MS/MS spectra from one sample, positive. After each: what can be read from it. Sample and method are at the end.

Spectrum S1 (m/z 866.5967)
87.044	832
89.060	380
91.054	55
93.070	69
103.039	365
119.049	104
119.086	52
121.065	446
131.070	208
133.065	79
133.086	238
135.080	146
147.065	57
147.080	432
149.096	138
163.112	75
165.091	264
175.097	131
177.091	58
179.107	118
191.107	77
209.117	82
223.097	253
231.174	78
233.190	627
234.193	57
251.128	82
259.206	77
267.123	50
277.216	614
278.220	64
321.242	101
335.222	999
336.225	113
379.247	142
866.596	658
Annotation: By mass alone: 163.112 C11H15O+, 149.096 C10H13O+, 147.065 C6H11O4+, 135.080 C9H11O+, 133.086 C6H13O3+, 131.070 C6H11O3+, 121.065 C8H9O+, 119.086 C9H11+, 103.039 C4H7O3+, 93.070 C7H9+, 91.054 C7H7+, 89.060 C4H9O2+, 87.044 C4H7O2+. Possible markers: 133.086 (polyethylene glycol unit), 89.060 (polyethylene glycol unit). No formula scored well. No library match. tR 561 s.

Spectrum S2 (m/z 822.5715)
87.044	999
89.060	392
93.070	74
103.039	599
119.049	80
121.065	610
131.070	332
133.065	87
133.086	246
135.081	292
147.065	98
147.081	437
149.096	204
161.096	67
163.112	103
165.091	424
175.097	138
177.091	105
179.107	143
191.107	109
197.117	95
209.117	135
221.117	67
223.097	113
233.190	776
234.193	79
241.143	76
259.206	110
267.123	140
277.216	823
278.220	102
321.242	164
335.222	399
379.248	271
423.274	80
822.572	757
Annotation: By mass alone: 165.091 C10H13O2+, 163.112 C11H15O+, 149.096 C10H13O+, 147.065 C6H11O4+, 135.081 C9H11O+, 133.086 C6H13O3+, 131.070 C6H11O3+, 121.065 C8H9O+, 103.039 C4H7O3+, 93.070 C7H9+, 89.060 C4H9O2+, 87.044 C4H7O2+. Possible markers: 133.086 (polyethylene glycol unit), 89.060 (polyethylene glycol unit). No formula scored well. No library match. tR 565 s.

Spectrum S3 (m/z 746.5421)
57.070	49	C4H9+
87.044	26
89.060	47
93.070	48	C7H9+
121.065	242	C8H9O+
133.086	29
147.080	23
165.091	95	C10H13O2+
184.073	33
209.117	30
283.263	999	C18H35O2+
284.267	111
295.165	27
746.537	56	precursor
Annotation: Tentative composition C40H76NO11+. Confidence 0.57. tR 559 s.

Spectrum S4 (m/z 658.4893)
57.070	29
89.060	21
93.070	26
121.065	150	C8H9O+
165.091	64	C10H13O2+
209.117	21
283.263	999	C18H35O2+
284.267	105
658.491	46	precursor
Annotation: Tentative composition C36H68NO9+. Confidence 0.79. tR 563 s.

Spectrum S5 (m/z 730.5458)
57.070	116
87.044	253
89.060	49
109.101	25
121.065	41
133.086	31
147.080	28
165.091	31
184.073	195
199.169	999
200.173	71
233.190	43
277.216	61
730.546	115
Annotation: Candidate ion formulas, none certain: C40H76NO10+ (score 0.76, explains 95%). If C40H76NO10+: assigned ions: 277.216 C18H29O2+, 233.190 C16H25O+, 199.169 C12H23O2+, 121.065 C8H9O+, 87.044 C4H7O2+, 57.070 C4H9+. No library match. tR 559 s.

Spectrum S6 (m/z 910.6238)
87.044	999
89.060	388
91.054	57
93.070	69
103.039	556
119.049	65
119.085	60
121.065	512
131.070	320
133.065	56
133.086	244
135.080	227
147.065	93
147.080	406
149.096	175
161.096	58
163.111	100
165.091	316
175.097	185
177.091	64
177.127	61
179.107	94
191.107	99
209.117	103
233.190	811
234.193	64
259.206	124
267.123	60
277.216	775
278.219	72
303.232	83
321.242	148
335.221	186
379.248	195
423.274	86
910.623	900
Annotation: By mass alone: 163.111 C11H15O+, 149.096 C10H13O+, 147.065 C6H11O4+, 135.080 C9H11O+, 133.086 C6H13O3+, 131.070 C6H11O3+, 121.065 C8H9O+, 119.085 C9H11+, 103.039 C4H7O3+, 93.070 C7H9+, 91.054 C7H7+, 89.060 C4H9O2+, 87.044 C4H7O2+. Possible markers: 133.086 (polyethylene glycol unit), 89.060 (polyethylene glycol unit). No formula scored well. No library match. tR 561 s.

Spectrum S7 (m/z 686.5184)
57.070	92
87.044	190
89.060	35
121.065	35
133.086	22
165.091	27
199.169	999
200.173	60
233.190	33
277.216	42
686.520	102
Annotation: By mass alone: 87.044 C4H7O2+, 57.070 C4H9+. Candidate ion formulas, none certain: C38H72NO9+ (score 0.30, explains 91%). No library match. tR 561 s.

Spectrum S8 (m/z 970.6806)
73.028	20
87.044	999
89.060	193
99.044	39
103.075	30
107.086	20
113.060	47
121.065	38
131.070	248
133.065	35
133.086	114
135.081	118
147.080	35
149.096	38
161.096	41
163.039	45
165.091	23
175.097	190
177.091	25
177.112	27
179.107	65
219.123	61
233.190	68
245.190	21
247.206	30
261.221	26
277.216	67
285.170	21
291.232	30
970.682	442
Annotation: By mass alone: 135.081 C9H11O+, 133.086 C6H13O3+, 131.070 C6H11O3+, 89.060 C4H9O2+, 87.044 C4H7O2+. Possible markers: 89.060 (polyethylene glycol unit). No formula scored well. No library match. tR 564 s.

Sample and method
Source: Alternaria
Acquired on: Q Exactive
Extract: ethyl acetate
Material: fungal culture extract
Time: 3 weeks
Method: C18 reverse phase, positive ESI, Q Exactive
Data set: Chemical and Genetic Fungal Diversity
